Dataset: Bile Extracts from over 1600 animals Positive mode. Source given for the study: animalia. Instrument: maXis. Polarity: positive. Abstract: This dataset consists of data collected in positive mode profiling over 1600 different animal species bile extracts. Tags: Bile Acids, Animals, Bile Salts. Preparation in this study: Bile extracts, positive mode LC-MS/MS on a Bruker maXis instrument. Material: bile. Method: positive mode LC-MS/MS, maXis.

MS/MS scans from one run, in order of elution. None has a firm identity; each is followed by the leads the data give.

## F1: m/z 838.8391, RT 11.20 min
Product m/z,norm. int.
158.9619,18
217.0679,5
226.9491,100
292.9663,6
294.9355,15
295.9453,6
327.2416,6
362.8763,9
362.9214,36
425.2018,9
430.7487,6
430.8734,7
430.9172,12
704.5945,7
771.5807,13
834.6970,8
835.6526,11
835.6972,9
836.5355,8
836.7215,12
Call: Probably not a sample metabolite as such: salt cluster ion, C12H8O20F6Na11+.

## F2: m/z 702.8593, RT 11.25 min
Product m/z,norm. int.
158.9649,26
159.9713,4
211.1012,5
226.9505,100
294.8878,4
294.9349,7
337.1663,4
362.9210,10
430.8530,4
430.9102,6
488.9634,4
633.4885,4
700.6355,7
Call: Probably not a sample metabolite as such: salt cluster ion, C7H14O21P2Na9+. This scan alone may not settle the call.

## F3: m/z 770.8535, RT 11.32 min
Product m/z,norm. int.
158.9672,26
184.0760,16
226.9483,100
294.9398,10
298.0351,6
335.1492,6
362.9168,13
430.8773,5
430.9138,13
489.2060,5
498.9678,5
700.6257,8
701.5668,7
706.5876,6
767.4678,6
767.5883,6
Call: Probably not a sample metabolite as such: salt cluster ion, C11H7O18F6Na10+.

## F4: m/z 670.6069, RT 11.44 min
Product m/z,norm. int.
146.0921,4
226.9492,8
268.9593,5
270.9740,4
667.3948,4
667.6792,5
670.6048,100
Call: Reads as inorganic or metal-containing ion. This scan alone may not settle the call.

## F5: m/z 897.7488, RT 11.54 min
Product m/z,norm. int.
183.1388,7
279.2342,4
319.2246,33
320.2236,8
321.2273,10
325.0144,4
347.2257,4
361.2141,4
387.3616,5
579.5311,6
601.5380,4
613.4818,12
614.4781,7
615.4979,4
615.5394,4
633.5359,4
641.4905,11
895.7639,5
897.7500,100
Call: Best ion formula, uncertain: C55H102NaO7+.
Peak formulas, by exact mass: 897.7500 C55H102NaO7+ (precursor); 613.4818 C37H66NaO5+; 601.5380 C36H73O6+; 183.1388 C11H19O2+

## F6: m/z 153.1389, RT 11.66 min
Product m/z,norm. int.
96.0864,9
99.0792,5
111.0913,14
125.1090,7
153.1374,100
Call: Best ion formula, uncertain: C9H17N2+. This scan alone may not settle the call.

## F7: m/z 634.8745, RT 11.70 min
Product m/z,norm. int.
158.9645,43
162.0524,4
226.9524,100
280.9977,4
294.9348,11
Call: Reads as inorganic or metal-containing ion.

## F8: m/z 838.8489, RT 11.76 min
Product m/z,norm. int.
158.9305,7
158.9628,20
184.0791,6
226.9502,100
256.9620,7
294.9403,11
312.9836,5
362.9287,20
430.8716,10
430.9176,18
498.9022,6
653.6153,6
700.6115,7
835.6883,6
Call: Probably not a sample metabolite as such: salt cluster ion, C12H8O20F6Na11+.

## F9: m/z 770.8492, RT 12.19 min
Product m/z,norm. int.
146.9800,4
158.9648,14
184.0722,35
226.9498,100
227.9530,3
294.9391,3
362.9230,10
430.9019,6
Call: Probably not a sample metabolite as such: salt cluster ion, C11H7O18F6Na10+.
